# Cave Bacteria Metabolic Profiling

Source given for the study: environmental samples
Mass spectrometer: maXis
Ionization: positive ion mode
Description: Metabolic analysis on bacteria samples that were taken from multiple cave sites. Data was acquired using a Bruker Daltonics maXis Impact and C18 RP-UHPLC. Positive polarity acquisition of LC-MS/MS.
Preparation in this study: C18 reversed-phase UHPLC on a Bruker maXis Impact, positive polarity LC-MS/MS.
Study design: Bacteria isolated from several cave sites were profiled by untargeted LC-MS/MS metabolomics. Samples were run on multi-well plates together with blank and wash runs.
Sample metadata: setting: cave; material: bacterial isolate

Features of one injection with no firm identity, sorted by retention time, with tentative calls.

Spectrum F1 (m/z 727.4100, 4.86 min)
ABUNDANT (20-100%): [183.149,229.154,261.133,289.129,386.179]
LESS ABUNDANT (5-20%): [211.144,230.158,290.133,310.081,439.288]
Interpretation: Unassigned.

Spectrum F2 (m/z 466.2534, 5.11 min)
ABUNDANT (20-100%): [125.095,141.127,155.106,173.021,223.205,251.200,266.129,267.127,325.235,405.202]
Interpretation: Neutral losses: C2H8NO4P to 325.235.

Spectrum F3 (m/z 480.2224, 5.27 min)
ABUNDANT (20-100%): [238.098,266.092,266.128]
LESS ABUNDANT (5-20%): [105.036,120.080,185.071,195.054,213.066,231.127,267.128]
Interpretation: No annotation.

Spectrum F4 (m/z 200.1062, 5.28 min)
ABUNDANT (20-100%): [107.072,108.045 [C6H6NO+],109.052,200.107 [C13H14NO+ (precursor)]]
LESS ABUNDANT (5-20%): [80.052,85.041,106.066 [C7H8N+],154.064 [C11H8N+],155.070,181.077]
Interpretation: C13H14NO+; most likely C13H13NO as [M+H]+. No structure assigned. Confidence 0.88.
Ranked candidates for C13H13NO [M+H]+: 21% p-(p-Toluidino)phenol, Cc1ccc(Nc2ccc(O)cc2)cc1 | 79% none of these

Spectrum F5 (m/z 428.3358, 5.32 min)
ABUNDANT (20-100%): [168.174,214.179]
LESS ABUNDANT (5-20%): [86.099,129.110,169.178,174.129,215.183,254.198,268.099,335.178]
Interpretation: Small ions: 168.174 C11H22N+.

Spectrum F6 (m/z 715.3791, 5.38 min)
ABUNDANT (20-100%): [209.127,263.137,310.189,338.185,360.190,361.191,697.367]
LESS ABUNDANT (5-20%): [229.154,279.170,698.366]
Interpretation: Formula candidates: C42H52FN2O7+ (100% of fragment height). Top candidate: [M+H]+ of C42H51FN2O7. Assuming C42H52FN2O7+: peaks explained: 697.367 C42H50FN2O6+, 229.154 C11H21N2O3+. Neutral losses: H2O to 697.367.

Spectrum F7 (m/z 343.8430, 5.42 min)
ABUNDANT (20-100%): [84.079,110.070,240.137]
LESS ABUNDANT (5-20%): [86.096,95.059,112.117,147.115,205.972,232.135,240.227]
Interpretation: Small ions: 86.096 C5H12N+, 84.079 C5H10N+. Possible markers: 84.079 (lysine or pipecolate immonium).

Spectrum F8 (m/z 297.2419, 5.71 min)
ABUNDANT (20-100%): [91.054 [C7H7+],93.070 [C7H9+],95.086 [C7H11+],105.069 [C8H9+],107.085 [C8H11+],119.086 [C9H11+],121.102 [C9H13+],133.103 [C10H13+],135.081 [C9H11O+],135.116 [C10H15+]]
Interpretation: A weak lead: FA 18:2;O, C18H32O3, [M+H]+. Confidence 0.53.

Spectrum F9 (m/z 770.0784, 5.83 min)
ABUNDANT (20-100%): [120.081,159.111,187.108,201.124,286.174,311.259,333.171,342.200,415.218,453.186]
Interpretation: Not annotated.

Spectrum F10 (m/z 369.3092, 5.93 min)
ABUNDANT (20-100%): [115.087 [C5H11N2O+],116.071 [C5H10NO2+],133.099 [C5H13N2O2+],352.290]
LESS ABUNDANT (5-20%): [83.085 [C6H11+],165.071,183.186 [C11H23N2+],268.262 [C17H34NO+],303.128,369.312 [C21H41N2O3+ (precursor)]]
Interpretation: A weak lead: FA 16:1 amide of ornithine, C21H40N2O3, [M+H]+. Confidence 0.59.

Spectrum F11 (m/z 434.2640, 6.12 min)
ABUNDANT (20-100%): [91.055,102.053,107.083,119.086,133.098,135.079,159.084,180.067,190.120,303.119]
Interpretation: Best ion formula, uncertain: C21H41NO6P+. Another ion of the same compound would help confirm this.

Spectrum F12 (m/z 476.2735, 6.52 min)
ABUNDANT (20-100%): [313.277 [C19H37O3+],337.272 [C19H38NaO3+],339.289 [C19H40NaO3+],433.234 [C19H39NaO7P+],434.235]
LESS ABUNDANT (5-20%): [121.098,155.005,194.998,314.271 [C18H36NO3+],338.273]
Interpretation: Probably LPE 16:0, C21H44NO7P, as [M+Na]+. This scan alone may not settle the call. Confidence 0.74.

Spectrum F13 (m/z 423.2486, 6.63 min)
ABUNDANT (20-100%): [112.999 [CH6O4P+],169.025 [C4H10O5P+],311.257 [C19H35O3+]]
LESS ABUNDANT (5-20%): [97.099,121.100 [C9H13+],123.117 [C9H15+],135.114,219.211 [C16H27+],237.218,312.261]
Interpretation: C20H40O7P+; most likely C20H39O7P as [M+H]+. No structure assigned. Confidence 0.89.
Ranked candidates for C20H39O7P [M+H]+: 18% CCCCCCC=CCCCCCCCC(=O)OCC(O)COP(=O)(O)OC (in silico) | 82% none of these

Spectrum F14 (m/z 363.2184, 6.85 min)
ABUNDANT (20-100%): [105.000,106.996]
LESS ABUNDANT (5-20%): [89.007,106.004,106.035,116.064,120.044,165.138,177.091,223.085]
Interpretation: No confident match or formula.

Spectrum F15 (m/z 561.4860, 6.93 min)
ABUNDANT (20-100%): [137.132 [C10H17+],561.485 [C36H65O4+ (precursor)]]
LESS ABUNDANT (5-20%): [95.086 [C7H11+],123.117 [C9H15+],293.244 [C19H33O2+],307.261 [C20H35O2+],321.278 [C21H37O2+],377.340 [C25H45O2+],391.355 [C26H47O2+],543.477 [C36H63O3+]]
Interpretation: Best ion formula, uncertain: C36H65O4+. Class: Fatty Acyls. This scan alone may not settle the call. Confidence 0.88.
